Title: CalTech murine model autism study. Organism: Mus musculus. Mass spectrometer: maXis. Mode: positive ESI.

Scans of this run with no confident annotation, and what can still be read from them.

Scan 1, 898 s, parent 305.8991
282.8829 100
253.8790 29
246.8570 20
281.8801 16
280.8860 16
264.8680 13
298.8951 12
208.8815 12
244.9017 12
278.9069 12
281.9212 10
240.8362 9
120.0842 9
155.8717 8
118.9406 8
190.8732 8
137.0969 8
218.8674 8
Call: Reads as inorganic or metal-containing ion. (p = 0.65)

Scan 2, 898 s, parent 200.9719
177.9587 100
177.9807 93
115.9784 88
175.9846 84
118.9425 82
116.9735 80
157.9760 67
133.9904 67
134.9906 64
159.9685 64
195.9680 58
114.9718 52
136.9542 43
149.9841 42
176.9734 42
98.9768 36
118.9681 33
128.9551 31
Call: Reads as inorganic or metal-containing ion. A better scan would help confirm this. (p = 0.78)

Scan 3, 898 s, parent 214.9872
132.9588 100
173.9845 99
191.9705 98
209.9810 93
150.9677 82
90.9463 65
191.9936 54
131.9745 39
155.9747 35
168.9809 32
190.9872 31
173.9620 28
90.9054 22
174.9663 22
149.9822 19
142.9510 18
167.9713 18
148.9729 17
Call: Reads as inorganic or metal-containing ion. (p = 0.80)

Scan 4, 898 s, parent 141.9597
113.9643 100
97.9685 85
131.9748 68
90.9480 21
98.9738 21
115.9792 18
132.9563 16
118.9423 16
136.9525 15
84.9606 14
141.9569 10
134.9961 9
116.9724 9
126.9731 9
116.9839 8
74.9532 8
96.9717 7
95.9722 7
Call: Reads as inorganic or metal-containing ion. (p = 0.80)

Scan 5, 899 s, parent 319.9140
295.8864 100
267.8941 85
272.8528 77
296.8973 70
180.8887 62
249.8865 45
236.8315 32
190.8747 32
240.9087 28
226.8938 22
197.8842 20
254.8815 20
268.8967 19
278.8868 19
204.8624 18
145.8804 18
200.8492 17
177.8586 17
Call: Reads as inorganic or metal-containing ion. (p = 0.65)

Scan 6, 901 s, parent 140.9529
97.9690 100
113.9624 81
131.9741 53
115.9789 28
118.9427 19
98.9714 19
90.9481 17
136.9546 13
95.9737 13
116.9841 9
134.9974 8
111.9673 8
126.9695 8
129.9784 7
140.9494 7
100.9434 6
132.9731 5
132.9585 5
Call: Reads as inorganic or metal-containing ion. (p = 0.80)
